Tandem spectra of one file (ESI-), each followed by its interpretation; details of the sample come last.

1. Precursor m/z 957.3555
ion 501.177: 100 = C26H29O10- | ion 455.171: 54 = C25H27O8- | ion 202.079: 26
ion 502.183: 7 | ion 367.191: 6 = C23H27O4- | ion 411.183: 4
ion 203.083: 4 | ion 911.350: 3
Result: Ion formula probably C51H57O18-. Another ion of the same compound would help confirm this. (p = 0.89).

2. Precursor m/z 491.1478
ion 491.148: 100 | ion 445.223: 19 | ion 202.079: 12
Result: The ion is C25H28ClO8-. Another ion of the same compound would help confirm this.

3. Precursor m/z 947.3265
ion 491.148: 100 = C25H28ClO8- | ion 202.079: 7 | ion 492.152: 6
ion 491.216: 4
Result: Ion formula probably C50H56ClO16-. Another ion of the same compound would help confirm this. (p = 0.89).

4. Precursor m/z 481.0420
ion 481.042: 100 = C24H17O7S2- (precursor) | ion 108.022: 20 = C6H4O2-• | ion 356.036: 16 = C18H12O6S-•
ion 123.009: 12 | ion 296.051: 8 = C17H12O3S-• | ion 248.015: 7 = C12H8O4S-•
ion 324.046: 7 = C18H12O4S-• | ion 323.039: 7 = C18H11O4S- | ion 202.079: 6
ion 327.034: 6 = C17H11O5S- | ion 79.957: 5 | ion 232.089: 4 = C17H12O-•
ion 249.023: 4 = C12H9O4S- | ion 155.989: 3 = C6H4O3S-•
Result: Tentatively O=S(=O)(c1ccc(O)cc1)c1ccc(Oc2ccc(S(=O)(=O)c3ccc(O)cc3)cc2)cc1 (C24H18O7S2, [M-H]-). Likely class: Benzene and substituted derivatives. (p = 0.54).
Structure candidates for C24H18O7S2 [M-H]-, most likely first: O=S(=O)(c1ccc(O)cc1)c1ccc(Oc2ccc(S(=O)(=O)c3ccc(O)cc3)cc2)cc1 0.54 | O=S(=O)(c1ccc(Oc2ccc(S(=O)(=O)c3ccccc3O)cc2)cc1)c1ccccc1O 0.04 | something else 0.42

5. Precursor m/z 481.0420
ion 481.042: 100 = C24H17O7S2- (precursor) | ion 108.022: 20 = C6H4O2-• | ion 324.046: 13 = C18H12O4S-•
ion 356.036: 13 = C18H12O6S-• | ion 123.009: 10
Result: Ion formula probably C24H17O7S2-. (p = 0.54).
Structure candidates for C24H18O7S2 [M-H]-, most likely first: O=S(=O)(c1ccc(O)cc1)c1ccc(Oc2ccc(S(=O)(=O)c3ccc(O)cc3)cc2)cc1 0.13 | O=S(=O)(c1ccc(Oc2ccc(S(=O)(=O)c3ccccc3O)cc2)cc1)c1ccccc1O 0.07 | O=S(=O)(c1ccc(Oc2ccc(S(=O)(=O)c3cccc(O)c3)cc2)cc1)c1cccc(O)c1 0.07 | O=S(=O)(c1cccc(O)c1)c1cccc(Oc2cccc(S(=O)(=O)c3cccc(O)c3)c2)c1 0.05 | O=S(=O)(c1ccc(O)cc1)c1cccc(Oc2cccc(S(=O)(=O)c3ccc(O)cc3)c2)c1 0.04 | something else 0.64

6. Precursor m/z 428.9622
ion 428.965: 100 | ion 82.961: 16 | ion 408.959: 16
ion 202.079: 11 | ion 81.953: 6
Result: Likely inorganic or metal-containing ion. (p = 0.80).

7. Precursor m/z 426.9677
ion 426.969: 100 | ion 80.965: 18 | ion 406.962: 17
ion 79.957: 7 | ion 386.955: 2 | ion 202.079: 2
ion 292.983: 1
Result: Likely inorganic or metal-containing ion. (p = 0.80).

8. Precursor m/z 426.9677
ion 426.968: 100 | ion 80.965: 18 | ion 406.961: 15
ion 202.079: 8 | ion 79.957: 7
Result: Likely inorganic or metal-containing ion. (p = 0.80).

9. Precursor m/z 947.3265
ion 491.148: 100 = C25H28ClO8- | ion 491.230: 13 = C26H35O9- | ion 202.079: 9
ion 492.151: 7
Result: Ion formula probably C50H56ClO16-. Another ion of the same compound would help confirm this. (p = 0.83).

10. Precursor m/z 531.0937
ion 75.009: 100 = C2H3O3- | ion 273.040: 72 = C14H9O6- | ion 244.038: 39 = C13H8O5-•
ion 272.033: 36 = C14H8O6-• | ion 531.094: 33 = C28H19O11- (precursor) | ion 137.024: 21 = C7H5O3-
ion 202.079: 20
Result: Tentatively CC1CC(=O)c2c(cc3c(-c4c(=O)cc(O)c5c(O)c6c(O)cc(CO)oc6cc45)c(O)cc(O)c3c2O)O1 (C28H20O11, [M-H]-). (p = 0.66).
Structure candidates for C28H20O11 [M-H]-, most likely first: CC1CC(=O)c2c(cc3c(-c4c(=O)cc(O)c5c(O)c6c(O)cc(CO)oc6cc45)c(O)cc(O)c3c2O)O1 0.66 | something else 0.34

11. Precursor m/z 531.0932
ion 531.094: 100 = C28H19O11- (precursor) | ion 273.041: 62 = C14H9O6- | ion 75.009: 57 = C2H3O3-
ion 272.033: 35 = C14H8O6-• | ion 244.038: 15 = C13H8O5-• | ion 367.138: 8
ion 202.079: 7 | ion 487.196: 6 | ion 366.134: 5
ion 487.104: 5 = C27H19O9- (CO2 lost) | ion 59.011: 5
Result: Tentatively CC1CC(=O)c2c(cc3c(-c4c(=O)cc(O)c5c(O)c6c(O)cc(CO)oc6cc45)c(O)cc(O)c3c2O)O1 (C28H20O11, [M-H]-). (p = 0.67).
Structure candidates for C28H20O11 [M-H]-, most likely first: CC1CC(=O)c2c(cc3c(-c4c(=O)cc(O)c5c(O)c6c(O)cc(CO)oc6cc45)c(O)cc(O)c3c2O)O1 0.67 | something else 0.33

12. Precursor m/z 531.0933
ion 531.094: 100 = C28H19O11- (precursor) | ion 75.009: 66 = C2H3O3- | ion 273.041: 48 = C14H9O6-
ion 272.033: 26 = C14H8O6-• | ion 487.104: 20 = C27H19O9- (CO2 lost)
Result: Tentatively CC1CC(=O)c2c(cc3c(-c4c(=O)cc(O)c5c(O)c6c(O)cc(CO)oc6cc45)c(O)cc(O)c3c2O)O1 (C28H20O11, [M-H]-). (p = 0.67).
Structure candidates for C28H20O11 [M-H]-, most likely first: CC1CC(=O)c2c(cc3c(-c4c(=O)cc(O)c5c(O)c6c(O)cc(CO)oc6cc45)c(O)cc(O)c3c2O)O1 0.67 | something else 0.33

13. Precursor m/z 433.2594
ion 433.260: 100 = C25H37O6- (precursor) | ion 194.058: 45 = C10H10O4-• | ion 150.069: 11 = C9H10O2-•
ion 202.079: 8
Result: Ion formula probably C25H37O6-. Likely class: Prenol lipids. (p = 0.68).

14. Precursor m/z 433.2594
ion 433.260: 100 = C25H37O6- (precursor) | ion 194.059: 74 = C10H10O4-• | ion 150.069: 38 = C9H10O2-•
ion 389.270: 11 = C24H37O4- (CO2 lost) | ion 202.079: 5
Result: Ion formula probably C25H37O6-. Likely class: Prenol lipids. (p = 0.68).

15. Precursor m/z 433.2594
ion 433.260: 100 = C25H37O6- (precursor) | ion 194.059: 42 = C10H10O4-• | ion 150.069: 10 = C9H10O2-•
ion 389.270: 5 = C24H37O4- (CO2 lost) | ion 202.079: 2
Result: Ion formula probably C25H37O6-. Likely class: Prenol lipids. (p = 0.68).

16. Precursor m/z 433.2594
ion 433.260: 100 = C25H37O6- (precursor) | ion 194.059: 43 = C10H10O4-• | ion 150.069: 9 = C9H10O2-•
ion 202.079: 9 | ion 389.270: 6 = C24H37O4- (CO2 lost) | ion 391.176: 2
ion 198.018: 2
Result: Ion formula probably C25H37O6-. Likely class: Prenol lipids. (p = 0.68).

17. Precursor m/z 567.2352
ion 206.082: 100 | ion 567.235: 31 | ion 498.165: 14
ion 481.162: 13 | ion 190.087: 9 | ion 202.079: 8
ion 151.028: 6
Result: Candidate ion formulas, none certain: C30H35N2O9- (100% of fragment height). The first would be C30H36N2O9 as [M-H]-. If C30H35N2O9-: main product ions: 481.162 C25H25N2O8-, 206.082 C11H12NO3-, 190.087 C11H12NO2-. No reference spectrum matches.

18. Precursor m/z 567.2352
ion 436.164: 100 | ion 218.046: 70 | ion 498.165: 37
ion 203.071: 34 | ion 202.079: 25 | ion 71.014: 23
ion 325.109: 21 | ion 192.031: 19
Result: Candidate ion formulas, none certain: C30H35N2O9- (91% of fragment height). The first would be C30H36N2O9 as [M-H]-. If C30H35N2O9-: assigned ions: 325.109 C19H17O5-, 218.046 C11H8NO4-, 203.071 C12H11O3-, 192.031 C9H6NO4-, 71.014 C3H3O2-. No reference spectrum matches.

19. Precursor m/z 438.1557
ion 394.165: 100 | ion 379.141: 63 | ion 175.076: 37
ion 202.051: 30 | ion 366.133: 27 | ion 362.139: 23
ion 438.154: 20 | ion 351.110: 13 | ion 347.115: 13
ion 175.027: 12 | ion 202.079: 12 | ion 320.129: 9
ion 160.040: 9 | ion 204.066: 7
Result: Ion C24H24NO7-, likely [M-H]- of C24H25NO7; structure open.

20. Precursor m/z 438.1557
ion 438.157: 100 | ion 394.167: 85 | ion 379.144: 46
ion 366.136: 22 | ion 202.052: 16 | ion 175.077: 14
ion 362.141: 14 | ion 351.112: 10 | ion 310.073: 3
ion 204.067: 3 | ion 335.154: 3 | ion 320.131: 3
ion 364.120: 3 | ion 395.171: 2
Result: Ion C24H24NO7-, likely [M-H]- of C24H25NO7; structure open.

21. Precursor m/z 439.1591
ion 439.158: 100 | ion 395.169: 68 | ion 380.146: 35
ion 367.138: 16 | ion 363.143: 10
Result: The ion is C24H24NO7-. What was isolated is the M+1 isotope of that ion.

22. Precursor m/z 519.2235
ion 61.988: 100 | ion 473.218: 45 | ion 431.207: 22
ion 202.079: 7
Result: The ion is C27H35O10-. Another ion of the same compound would help confirm this. Some main peaks are unassigned, so the spectrum may be mixed.

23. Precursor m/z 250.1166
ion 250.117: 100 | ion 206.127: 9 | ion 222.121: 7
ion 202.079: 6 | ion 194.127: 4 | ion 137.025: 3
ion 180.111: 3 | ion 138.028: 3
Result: Ion formula probably C14H17O4-. What was isolated is the M+1 isotope of that ion.

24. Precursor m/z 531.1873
ion 531.187: 100 = C27H31O11- (precursor) | ion 139.040: 5 = C7H7O3- | ion 59.021: 5
ion 202.079: 4 | ion 319.155: 2 = C18H23O5-
Result: Ion formula probably C27H31O11-. (p = 0.52).

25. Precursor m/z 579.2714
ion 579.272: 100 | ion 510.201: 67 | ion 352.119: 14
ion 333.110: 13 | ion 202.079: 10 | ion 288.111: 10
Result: Candidate ion formulas, none certain: C32H39N2O8- (100% of fragment height). The first would be C32H40N2O8 as [M-H]-. If C32H39N2O8-: fragments: 352.119 C20H18NO5-, 333.110 C16H17N2O6-. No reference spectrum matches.

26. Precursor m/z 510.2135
ion 397.154: 100 = C22H23NO6-• | ion 175.076: 77 = C11H11O2- | ion 189.043: 66 = C10H7NO3-•
ion 220.062: 65 = C11H10NO4- | ion 176.035: 62 = C9H6NO3- | ion 202.051: 57 = C11H8NO3-
ion 423.132: 40 = C23H21NO7-•
Result: Ion formula probably C28H32NO8-. This scan alone may not settle the call. (p = 0.71).

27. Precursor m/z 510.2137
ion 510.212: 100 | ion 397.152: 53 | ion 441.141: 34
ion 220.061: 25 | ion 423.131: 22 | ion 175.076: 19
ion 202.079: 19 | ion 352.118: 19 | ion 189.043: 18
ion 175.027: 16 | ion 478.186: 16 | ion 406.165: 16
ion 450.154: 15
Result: Ion formula probably C28H32NO8-.

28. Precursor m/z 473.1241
ion 473.124: 100 = C27H21O8- (precursor) | ion 283.097: 6 = C17H15O4- | ion 404.174: 4
ion 307.061: 3 = C18H11O5- | ion 431.207: 2 | ion 458.101: 2 = C26H18O8-•
ion 202.079: 2 | ion 349.071: 2 = C20H13O6- | ion 445.130: 2 = C26H21O7- (CO lost)
Result: Ion formula probably C27H21O8-. This scan alone may not settle the call. (p = 0.78).

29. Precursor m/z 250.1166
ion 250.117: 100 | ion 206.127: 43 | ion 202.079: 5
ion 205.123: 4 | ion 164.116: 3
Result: The ion is C14H17O4-. What was isolated is the M+1 isotope of that ion.
